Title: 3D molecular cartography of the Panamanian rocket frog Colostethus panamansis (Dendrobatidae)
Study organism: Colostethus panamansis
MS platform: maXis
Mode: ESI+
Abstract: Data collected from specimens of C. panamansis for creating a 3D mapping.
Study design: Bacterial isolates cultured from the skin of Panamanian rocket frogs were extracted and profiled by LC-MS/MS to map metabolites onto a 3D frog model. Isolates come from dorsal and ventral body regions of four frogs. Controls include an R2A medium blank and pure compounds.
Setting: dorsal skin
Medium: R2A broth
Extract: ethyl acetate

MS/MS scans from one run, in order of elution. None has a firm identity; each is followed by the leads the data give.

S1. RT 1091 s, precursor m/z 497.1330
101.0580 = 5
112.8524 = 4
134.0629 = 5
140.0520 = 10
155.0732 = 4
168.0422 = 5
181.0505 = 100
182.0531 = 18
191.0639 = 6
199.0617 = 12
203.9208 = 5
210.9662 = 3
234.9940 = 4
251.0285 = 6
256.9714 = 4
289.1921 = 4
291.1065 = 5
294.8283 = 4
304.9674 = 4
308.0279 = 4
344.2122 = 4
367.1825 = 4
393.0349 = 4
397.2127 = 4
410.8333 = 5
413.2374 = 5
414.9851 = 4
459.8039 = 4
Best ion formula, uncertain: C22H25O13+.
Peak assignments: m/z 101.0580 C5H9O2+; m/z 181.0505 C9H9O4+; m/z 199.0617 C9H11O5+; m/z 291.1065 C12H19O8+

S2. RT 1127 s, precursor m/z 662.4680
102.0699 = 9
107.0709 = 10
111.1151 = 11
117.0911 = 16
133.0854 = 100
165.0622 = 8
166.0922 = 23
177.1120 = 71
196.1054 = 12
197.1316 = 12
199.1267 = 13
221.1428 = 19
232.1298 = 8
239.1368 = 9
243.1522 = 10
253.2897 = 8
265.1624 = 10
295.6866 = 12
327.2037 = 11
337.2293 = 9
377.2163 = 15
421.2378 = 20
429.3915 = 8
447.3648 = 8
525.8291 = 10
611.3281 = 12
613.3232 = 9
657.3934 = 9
Best ion formula, uncertain: C31H68NO13+.
Peak assignments: m/z 107.0709 C4H11O3+; m/z 111.1151 C8H15+; m/z 117.0911 C6H13O2+; m/z 133.0854 C6H13O3+; m/z 177.1120 C8H17O4+; m/z 197.1316 C15H17+; m/z 253.2897 C18H37+; m/z 265.1624 C12H25O6+; m/z 327.2037 C14H31O8+
Structure candidates for C31H64O13 [M+NH4]+, most likely first: CCCCCCCOCCOCCOCCOCCOCCOCCOCCOCCOCCOCCOCCOCCO: 19%; none of these: 81%

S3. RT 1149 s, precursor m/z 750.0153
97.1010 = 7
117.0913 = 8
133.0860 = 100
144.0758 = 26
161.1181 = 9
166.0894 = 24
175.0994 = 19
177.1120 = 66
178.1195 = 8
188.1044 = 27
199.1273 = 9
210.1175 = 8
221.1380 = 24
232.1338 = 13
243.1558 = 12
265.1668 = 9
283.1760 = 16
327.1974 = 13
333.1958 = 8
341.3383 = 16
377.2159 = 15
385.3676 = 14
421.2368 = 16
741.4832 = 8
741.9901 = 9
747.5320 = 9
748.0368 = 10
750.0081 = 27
By mass alone: 97.1010 C7H13+. Formula: undetermined. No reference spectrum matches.

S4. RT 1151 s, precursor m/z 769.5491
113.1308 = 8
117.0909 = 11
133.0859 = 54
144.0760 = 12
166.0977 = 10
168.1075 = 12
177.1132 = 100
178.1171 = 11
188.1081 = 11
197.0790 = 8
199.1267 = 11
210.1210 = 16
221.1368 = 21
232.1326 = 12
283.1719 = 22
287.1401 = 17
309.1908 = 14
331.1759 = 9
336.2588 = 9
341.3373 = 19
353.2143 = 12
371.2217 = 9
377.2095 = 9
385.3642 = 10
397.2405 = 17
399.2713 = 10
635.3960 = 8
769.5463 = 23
By mass alone: 113.1308 C8H17+. Formula: undetermined. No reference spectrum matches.

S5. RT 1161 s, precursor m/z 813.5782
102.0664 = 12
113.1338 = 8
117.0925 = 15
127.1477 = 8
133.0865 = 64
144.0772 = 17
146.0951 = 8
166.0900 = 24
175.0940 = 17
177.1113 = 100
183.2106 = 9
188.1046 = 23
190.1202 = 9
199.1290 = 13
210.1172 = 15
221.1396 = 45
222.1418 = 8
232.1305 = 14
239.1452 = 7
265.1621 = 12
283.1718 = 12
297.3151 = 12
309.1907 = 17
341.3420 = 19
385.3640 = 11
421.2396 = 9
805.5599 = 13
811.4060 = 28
By mass alone: 127.1477 C9H19+, 113.1338 C8H17+. Formula: undetermined. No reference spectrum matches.

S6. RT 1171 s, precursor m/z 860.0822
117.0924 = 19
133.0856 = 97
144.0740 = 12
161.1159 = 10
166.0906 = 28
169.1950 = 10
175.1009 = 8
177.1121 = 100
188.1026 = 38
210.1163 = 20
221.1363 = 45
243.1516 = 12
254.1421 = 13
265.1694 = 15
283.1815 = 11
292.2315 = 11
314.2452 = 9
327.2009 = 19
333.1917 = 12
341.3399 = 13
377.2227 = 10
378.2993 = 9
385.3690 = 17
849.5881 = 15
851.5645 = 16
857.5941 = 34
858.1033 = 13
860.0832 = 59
By mass alone: 169.1950 C12H25+. Formula: undetermined. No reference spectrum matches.

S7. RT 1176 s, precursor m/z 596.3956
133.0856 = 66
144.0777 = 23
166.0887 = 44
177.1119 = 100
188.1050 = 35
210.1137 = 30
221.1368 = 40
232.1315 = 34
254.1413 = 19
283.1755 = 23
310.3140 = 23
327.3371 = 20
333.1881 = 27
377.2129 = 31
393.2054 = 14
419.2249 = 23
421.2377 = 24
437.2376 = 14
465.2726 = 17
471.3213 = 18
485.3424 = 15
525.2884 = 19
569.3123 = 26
Ranked ion formulas (unconfirmed): C29H59NO9P+ 0.12. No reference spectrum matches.

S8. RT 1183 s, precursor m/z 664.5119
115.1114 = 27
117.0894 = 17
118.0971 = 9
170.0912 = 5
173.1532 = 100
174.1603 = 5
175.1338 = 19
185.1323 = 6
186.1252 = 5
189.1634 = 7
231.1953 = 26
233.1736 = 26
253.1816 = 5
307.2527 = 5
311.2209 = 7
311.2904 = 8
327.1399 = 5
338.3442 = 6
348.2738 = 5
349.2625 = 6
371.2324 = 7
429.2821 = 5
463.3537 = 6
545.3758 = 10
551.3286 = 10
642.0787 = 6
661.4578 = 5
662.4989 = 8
By mass alone: 174.1603 C8H20N3O+, 118.0971 C4H12N3O+. Ranked ion formulas (unconfirmed): C39H70NO7+ 0.48. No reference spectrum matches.

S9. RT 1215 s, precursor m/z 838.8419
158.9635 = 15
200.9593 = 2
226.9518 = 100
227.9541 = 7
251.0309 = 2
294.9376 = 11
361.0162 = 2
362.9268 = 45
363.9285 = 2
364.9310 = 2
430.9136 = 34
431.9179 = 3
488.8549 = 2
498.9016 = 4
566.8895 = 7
Likely salt cluster ion: C12H8O20F6Na11+.

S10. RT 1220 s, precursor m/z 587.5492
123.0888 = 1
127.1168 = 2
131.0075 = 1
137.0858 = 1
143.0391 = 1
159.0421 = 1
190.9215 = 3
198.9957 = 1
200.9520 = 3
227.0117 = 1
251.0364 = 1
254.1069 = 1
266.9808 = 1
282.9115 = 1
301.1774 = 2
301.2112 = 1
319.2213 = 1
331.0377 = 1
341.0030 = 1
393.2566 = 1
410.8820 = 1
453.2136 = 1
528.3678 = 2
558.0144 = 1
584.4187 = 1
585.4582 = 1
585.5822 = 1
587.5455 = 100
The ion is C36H72N2NaO2+. Another ion of the same compound would help confirm this.
